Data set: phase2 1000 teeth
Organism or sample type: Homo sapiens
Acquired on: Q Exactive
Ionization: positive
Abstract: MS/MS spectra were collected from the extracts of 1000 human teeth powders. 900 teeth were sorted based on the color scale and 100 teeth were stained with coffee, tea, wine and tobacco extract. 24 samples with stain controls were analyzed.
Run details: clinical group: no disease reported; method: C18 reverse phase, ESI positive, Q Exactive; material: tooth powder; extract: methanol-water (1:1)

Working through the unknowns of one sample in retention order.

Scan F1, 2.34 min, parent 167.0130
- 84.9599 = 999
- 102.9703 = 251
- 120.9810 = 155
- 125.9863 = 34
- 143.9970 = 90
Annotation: Likely inorganic or metal-containing ion. Estimated probability 0.80.

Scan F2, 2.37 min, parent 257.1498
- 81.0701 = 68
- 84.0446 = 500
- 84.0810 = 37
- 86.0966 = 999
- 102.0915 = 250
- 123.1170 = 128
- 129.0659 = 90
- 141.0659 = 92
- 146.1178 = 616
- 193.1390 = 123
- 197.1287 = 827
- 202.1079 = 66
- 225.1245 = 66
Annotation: Ion C12H21N2O4+, likely [M+H]+ of C12H20N2O4; structure open. Class: Carboxylic acids and derivatives. Estimated probability 0.72.
Peak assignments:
- 225.1245 = C11H17N2O3+ (CH4O lost)
- 202.1079 = C9H16NO4+ (C3H5N lost)
- 197.1287 = C10H17N2O2+ (C2H4O2 lost)
- 146.1178 = C7H16NO2+
- 141.0659 = C6H9N2O2+
- 129.0659 = C5H9N2O2+
- 123.1170 = C9H15+
- 102.0915 = C5H12NO+
- 86.0966 = C5H12N+
- 84.0446 = C4H6NO+
- 81.0701 = C6H9+
Ranked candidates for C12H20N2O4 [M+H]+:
- Pyroglutamylleucine methyl ester, COC(=O)C(CC(C)C)NC(=O)C1CCC(=O)N1: 18%
- other: 82%

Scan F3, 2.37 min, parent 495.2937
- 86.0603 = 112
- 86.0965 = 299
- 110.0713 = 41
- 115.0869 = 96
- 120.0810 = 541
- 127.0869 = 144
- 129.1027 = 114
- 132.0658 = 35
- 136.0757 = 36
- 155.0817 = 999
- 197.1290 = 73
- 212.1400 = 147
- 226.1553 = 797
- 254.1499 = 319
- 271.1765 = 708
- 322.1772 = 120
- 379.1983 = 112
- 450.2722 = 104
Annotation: Ion C23H39N6O6+, likely [M+H]+ of C23H38N6O6; structure open. Estimated probability 0.87.
Peak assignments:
- 450.2722 = C22H36N5O5+ (CH3NO lost)
- 379.1983 = C18H27N4O5+
- 322.1772 = C16H24N3O4+
- 271.1765 = C12H23N4O3+
- 254.1499 = C12H20N3O3+
- 226.1553 = C11H20N3O2+
- 212.1400 = C10H18N3O2+
- 197.1290 = C10H17N2O2+
- 155.0817 = C7H11N2O2+
- 129.1027 = C6H13N2O+
- 127.0869 = C6H11N2O+
- 120.0810 = C8H10N+
- 115.0869 = C5H11N2O+
- 110.0713 = C5H8N3+
- 86.0965 = C5H12N+
- 86.0603 = C4H8NO+

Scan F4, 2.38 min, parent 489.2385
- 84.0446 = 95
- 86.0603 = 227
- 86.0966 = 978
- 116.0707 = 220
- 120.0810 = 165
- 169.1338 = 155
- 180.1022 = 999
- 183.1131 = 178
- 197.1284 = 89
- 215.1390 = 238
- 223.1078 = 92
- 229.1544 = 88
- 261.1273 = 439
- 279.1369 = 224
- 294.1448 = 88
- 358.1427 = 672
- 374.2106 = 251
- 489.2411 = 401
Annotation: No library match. Formula: undetermined. Low-mass fragments fit 169.1338 C9H17N2O+, 120.0810 C8H10N+, 116.0707 C5H10NO2+, 86.0966 C5H12N+, 86.0603 C4H8NO+, 84.0446 C4H6NO+. Often a marker: 120.0810 (phenylalanine immonium), 86.0966 (leucine or isoleucine immonium); isomers are possible.

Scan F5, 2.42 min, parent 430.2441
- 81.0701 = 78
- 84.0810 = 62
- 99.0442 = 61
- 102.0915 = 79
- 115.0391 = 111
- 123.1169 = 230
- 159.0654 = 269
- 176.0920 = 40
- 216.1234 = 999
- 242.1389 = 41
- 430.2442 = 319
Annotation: [M+H]+ of C21H35NO8, probably COC(=O)CCC(=O)OCCN1C(C)(C)CC(OC(=O)CCC(=O)OC)CC1(C)C. Class: Carboxylic acids and derivatives. Estimated probability 0.78.
Peak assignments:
- 430.2442 = C21H36NO8+ (precursor)
- 242.1389 = C12H20NO4+
- 216.1234 = C10H18NO4+
- 159.0654 = C7H11O4+ from *CCOC(=O)CCC(=O)OC
- 123.1169 = C9H15+
- 115.0391 = C5H7O3+ from *C(=O)CCC(=O)OC
- 102.0915 = C5H12NO+
- 99.0442 = C5H7O2+
- 84.0810 = C5H10N+ tetrahydropyridinium (piperidine type)
- 81.0701 = C6H9+
Ranked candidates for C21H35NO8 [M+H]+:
- COC(=O)CCC(=O)OCCN1C(C)(C)CC(OC(=O)CCC(=O)OC)CC1(C)C: 78%
- other: 22%

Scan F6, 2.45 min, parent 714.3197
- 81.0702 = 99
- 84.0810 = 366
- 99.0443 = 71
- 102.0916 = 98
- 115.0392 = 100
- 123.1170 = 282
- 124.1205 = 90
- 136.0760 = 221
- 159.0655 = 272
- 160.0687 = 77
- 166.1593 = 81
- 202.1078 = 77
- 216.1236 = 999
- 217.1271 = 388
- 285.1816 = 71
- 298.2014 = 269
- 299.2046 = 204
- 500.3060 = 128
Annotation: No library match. Formula: undetermined. Low-mass fragments fit 166.1593 C11H20N+, 159.0655 C7H11O4+, 136.0760 C8H10NO+, 123.1170 C9H15+, 115.0392 C5H7O3+, 102.0916 C5H12NO+, 99.0443 C5H7O2+, 84.0810 C5H10N+, 81.0702 C6H9+. Often a marker: 136.0760 (tyrosine immonium), 84.0810 (lysine or pipecolate immonium); isomers are possible.

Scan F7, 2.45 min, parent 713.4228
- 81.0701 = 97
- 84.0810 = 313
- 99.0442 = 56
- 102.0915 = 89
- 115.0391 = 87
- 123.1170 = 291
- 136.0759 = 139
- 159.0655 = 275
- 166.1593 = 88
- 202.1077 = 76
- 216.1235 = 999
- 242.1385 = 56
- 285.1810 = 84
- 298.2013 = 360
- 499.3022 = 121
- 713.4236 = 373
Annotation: Ion formula probably C36H61N2O12+. Estimated probability 0.67.
Peak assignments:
- 713.4236 = C36H61N2O12+ (precursor)
- 499.3022 = C25H43N2O8+
- 298.2013 = C16H28NO4+
- 285.1810 = C14H25N2O4+
- 242.1385 = C12H20NO4+
- 216.1235 = C10H18NO4+
- 202.1077 = C9H16NO4+
- 166.1593 = C11H20N+
- 159.0655 = C7H11O4+
- 136.0759 = C8H10NO+
- 123.1170 = C9H15+
- 115.0391 = C5H7O3+
- 102.0915 = C5H12NO+
- 99.0442 = C5H7O2+
- 84.0810 = C5H10N+
- 81.0701 = C6H9+

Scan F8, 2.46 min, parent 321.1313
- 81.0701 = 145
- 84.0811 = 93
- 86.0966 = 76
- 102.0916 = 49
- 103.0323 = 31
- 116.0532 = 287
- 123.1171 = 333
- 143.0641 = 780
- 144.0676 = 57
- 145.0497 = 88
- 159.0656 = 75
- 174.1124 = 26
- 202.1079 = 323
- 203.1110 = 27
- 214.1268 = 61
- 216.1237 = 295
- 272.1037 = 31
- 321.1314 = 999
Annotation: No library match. Formula: undetermined. Low-mass fragments fit 123.1171 C9H15+, 102.0916 C5H12NO+, 86.0966 C5H12N+, 84.0811 C5H10N+, 81.0701 C6H9+.

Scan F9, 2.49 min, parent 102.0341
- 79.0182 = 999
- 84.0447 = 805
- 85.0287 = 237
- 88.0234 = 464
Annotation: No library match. Formula: undetermined.

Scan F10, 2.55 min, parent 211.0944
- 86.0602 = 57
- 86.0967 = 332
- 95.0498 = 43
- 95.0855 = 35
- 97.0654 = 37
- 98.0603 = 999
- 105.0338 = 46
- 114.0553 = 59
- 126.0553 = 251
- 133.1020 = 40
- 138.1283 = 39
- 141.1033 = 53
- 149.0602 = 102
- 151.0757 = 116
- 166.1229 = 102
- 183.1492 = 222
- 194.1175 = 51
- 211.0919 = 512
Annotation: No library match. Formula: undetermined. Low-mass fragments fit 86.0602 C4H8NO+.

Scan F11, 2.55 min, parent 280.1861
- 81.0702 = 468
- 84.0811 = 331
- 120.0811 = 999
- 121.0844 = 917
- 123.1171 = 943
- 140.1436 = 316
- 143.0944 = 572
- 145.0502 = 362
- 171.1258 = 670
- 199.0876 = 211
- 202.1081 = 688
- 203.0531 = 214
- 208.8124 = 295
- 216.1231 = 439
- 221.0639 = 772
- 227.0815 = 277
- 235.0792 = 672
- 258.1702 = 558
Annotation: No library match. Formula: undetermined. Low-mass fragments fit 140.1436 C9H18N+, 123.1171 C9H15+, 120.0811 C8H10N+, 84.0811 C5H10N+, 81.0702 C6H9+. Often a marker: 120.0811 (phenylalanine immonium), 84.0811 (lysine or pipecolate immonium); isomers are possible.

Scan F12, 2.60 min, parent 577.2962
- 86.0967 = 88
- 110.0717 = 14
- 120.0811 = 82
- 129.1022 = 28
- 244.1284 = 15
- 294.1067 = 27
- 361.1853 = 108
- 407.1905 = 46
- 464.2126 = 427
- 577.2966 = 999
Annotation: Ion C25H42N6NaO8+, likely [M+Na]+ of C25H42N6O8; structure open. Estimated probability 0.84.
Peak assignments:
- 577.2966 = C25H42N6NaO8+ (precursor)
- 294.1067 = C11H17N3NaO5+
- 129.1022 = C6H13N2O+
- 120.0811 = C8H10N+
- 86.0967 = C5H12N+

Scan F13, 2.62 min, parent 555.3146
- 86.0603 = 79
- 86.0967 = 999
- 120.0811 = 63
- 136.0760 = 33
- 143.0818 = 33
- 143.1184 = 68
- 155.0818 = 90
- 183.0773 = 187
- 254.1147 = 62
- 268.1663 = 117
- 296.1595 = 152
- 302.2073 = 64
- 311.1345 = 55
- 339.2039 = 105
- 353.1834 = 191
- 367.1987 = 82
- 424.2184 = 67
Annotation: Ion C25H43N6O8+, likely [M+H]+ of C25H42N6O8; structure open. Estimated probability 0.70.
Peak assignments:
- 424.2184 = C19H30N5O6+
- 367.1987 = C17H27N4O5+
- 353.1834 = C16H25N4O5+
- 339.2039 = C16H27N4O4+
- 311.1345 = C13H19N4O5+
- 302.2073 = C14H28N3O4+
- 268.1663 = C13H22N3O3+
- 254.1147 = C11H16N3O4+
- 183.0773 = C8H11N2O3+
- 155.0818 = C7H11N2O2+
- 143.1184 = C7H15N2O+
- 120.0811 = C8H10N+
- 86.0967 = C5H12N+
- 86.0603 = C4H8NO+

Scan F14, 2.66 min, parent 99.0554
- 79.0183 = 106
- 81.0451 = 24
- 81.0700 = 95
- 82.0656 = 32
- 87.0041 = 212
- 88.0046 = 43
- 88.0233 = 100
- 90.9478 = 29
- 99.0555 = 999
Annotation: The ion is C4H7N2O+. A better scan would help confirm this.

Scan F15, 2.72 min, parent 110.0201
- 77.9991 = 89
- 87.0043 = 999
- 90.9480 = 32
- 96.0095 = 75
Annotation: Reads as magnesium adduct ion (MgC2H4N3O+). Estimated probability 0.92.

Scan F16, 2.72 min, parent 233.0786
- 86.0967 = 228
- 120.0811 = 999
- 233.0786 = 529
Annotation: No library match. Ranked ion formulas (unconfirmed): C9H17N2OS2+ 0.25. Low-mass fragments fit 86.0967 C5H12N+. Often a marker: 86.0967 (leucine or isoleucine immonium); isomers are possible.

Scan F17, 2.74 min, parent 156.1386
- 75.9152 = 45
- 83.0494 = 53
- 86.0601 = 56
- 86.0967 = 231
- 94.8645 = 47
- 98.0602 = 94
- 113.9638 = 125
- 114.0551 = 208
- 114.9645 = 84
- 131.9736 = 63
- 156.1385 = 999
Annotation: Ion C9H18NO+, likely [M+H]+ of C9H17NO; structure open.

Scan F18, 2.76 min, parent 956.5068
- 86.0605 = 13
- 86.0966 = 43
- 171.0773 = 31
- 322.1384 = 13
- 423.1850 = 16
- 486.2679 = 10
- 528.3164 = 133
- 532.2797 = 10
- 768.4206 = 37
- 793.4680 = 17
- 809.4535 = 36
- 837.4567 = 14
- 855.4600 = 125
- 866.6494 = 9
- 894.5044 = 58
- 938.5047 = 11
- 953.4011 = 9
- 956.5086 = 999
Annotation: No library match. Formula: undetermined. Low-mass fragments fit 86.0966 C5H12N+, 86.0605 C4H8NO+. Often a marker: 86.0966 (leucine or isoleucine immonium); isomers are possible.

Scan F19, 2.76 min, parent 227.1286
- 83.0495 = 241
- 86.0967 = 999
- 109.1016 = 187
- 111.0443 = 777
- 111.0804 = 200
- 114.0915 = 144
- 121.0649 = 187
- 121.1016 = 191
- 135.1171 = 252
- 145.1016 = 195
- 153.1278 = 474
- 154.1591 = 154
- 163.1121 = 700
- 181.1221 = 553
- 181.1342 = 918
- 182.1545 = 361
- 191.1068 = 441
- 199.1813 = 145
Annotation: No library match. Formula: undetermined. Mass differences fit 2 H2O to 191.1068, CH2O2 + H2O to 163.1121, C2H2O3 to 153.1278. Low-mass fragments fit 163.1121 C11H15O+, 153.1278 C10H17O+, 135.1171 C10H15+, 121.1016 C9H13+, 121.0649 C8H9O+, 111.0804 C7H11O+, 111.0443 C6H7O2+, 109.1016 C8H13+, 86.0967 C5H12N+, 83.0495 C5H7O+. Often a marker: 86.0967 (leucine or isoleucine immonium); isomers are possible.

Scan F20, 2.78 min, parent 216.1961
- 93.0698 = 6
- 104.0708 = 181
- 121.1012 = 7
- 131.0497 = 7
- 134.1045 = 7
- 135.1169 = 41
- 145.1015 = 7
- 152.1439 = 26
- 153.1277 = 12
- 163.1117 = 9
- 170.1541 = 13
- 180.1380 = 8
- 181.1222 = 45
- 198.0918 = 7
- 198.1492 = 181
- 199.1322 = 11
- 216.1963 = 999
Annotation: The ion is C12H26NO2+. Estimated probability 0.96.
Peak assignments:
- 216.1963 = C12H26NO2+ (precursor)
- 170.1541 = C10H20NO+ (C2H6O lost)
- 153.1277 = C10H17O+ (C2H9NO lost)
- 152.1439 = C10H18N+ (C2H8O2 lost)
- 135.1169 = C10H15+ (C2H11NO2 lost)
- 104.0708 = C4H10NO2+

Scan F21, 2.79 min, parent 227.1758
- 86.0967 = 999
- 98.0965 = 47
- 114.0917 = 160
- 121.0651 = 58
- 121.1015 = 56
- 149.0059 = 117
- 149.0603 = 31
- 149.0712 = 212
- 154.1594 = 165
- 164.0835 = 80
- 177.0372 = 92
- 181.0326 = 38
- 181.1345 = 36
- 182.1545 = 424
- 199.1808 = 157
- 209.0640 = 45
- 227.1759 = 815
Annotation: Ion C12H23N2O2+, likely [M+H]+ of C12H22N2O2; structure open. Class: Carboxylic acids and derivatives. Estimated probability 0.85.
Peak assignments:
- 227.1759 = C12H23N2O2+ (precursor)
- 199.1808 = C11H23N2O+ (CO lost)
- 182.1545 = C11H20NO+ (CH3NO lost)
- 154.1594 = C10H20N+ (C2H3NO2 lost)
- 121.1015 = C9H13+
- 121.0651 = C8H9O+
- 114.0917 = C6H12NO+
- 98.0965 = C6H12N+
- 86.0967 = C5H12N+
Ranked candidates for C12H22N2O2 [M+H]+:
- Cyclo(L-leucyl-leucyl), CC(C)CC1NC(=O)C(CC(C)C)NC1=O: 41%
- Cyclo-(Leu-Ile), CCC(C)C1N=C(O)C(CC(C)C)N=C1O: 7%
- cyclo(L-isoleucyl-isoleucyl), CCC(C)C1NC(=O)C(C(C)CC)NC1=O: 6%
- other: 46%

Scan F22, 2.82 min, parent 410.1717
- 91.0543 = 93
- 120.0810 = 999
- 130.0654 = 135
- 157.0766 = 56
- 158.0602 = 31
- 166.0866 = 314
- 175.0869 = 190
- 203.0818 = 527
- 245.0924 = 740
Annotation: Ion C22H24N3O5+, likely [M+H]+ of C22H23N3O5; structure open. Class: Carboxylic acids and derivatives. Estimated probability 0.81.
Peak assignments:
- 245.0924 = C13H13N2O3+
- 203.0818 = C11H11N2O2+
- 175.0869 = C10H11N2O+
- 166.0866 = C9H12NO2+
- 157.0766 = C10H9N2+
- 130.0654 = C9H8N+
- 120.0810 = C8H10N+
- 91.0543 = C7H7+
Ranked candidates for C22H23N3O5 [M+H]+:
- O=C(CC1NC(=O)C(Cc2ccccc2)NC1=O)NC(Cc1ccccc1)C(=O)O (in silico): 17%
- other: 83%

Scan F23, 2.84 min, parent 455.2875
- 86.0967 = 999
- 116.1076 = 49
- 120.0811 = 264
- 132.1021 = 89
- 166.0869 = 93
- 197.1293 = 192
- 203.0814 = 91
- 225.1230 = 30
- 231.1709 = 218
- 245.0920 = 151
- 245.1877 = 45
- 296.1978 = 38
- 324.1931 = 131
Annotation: Ion C22H39N4O6+, likely [M+H]+ of C22H38N4O6; structure open. Estimated probability 0.74.
Peak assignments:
- 324.1931 = C16H26N3O4+
- 245.0920 = C13H13N2O3+
- 231.1709 = C11H23N2O3+
- 203.0814 = C11H11N2O2+
- 197.1293 = C10H17N2O2+
- 166.0869 = C9H12NO2+
- 132.1021 = C6H14NO2+
- 120.0811 = C8H10N+
- 116.1076 = C6H14NO+
- 86.0967 = C5H12N+

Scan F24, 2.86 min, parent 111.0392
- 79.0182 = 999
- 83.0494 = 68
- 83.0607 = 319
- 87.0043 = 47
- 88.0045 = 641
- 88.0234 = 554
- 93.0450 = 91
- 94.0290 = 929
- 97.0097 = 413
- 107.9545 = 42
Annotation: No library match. Formula: undetermined.

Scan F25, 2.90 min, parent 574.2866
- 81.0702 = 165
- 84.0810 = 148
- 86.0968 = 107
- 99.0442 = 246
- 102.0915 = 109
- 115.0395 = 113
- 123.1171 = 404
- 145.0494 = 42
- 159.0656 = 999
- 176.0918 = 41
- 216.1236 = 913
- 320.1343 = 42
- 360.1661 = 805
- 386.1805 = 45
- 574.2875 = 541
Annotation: Ion formula probably C27H44NO12+. Estimated probability 0.78.
Peak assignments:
- 574.2875 = C27H44NO12+ (precursor)
- 386.1805 = C18H28NO8+
- 360.1661 = C16H26NO8+
- 320.1343 = C13H22NO8+
- 216.1236 = C10H18NO4+
- 176.0918 = C7H14NO4+
- 159.0656 = C7H11O4+
- 145.0494 = C6H9O4+
- 123.1171 = C9H15+
- 115.0395 = C5H7O3+
- 102.0915 = C5H12NO+
- 99.0442 = C5H7O2+
- 86.0968 = C5H12N+
- 84.0810 = C5H10N+
- 81.0702 = C6H9+
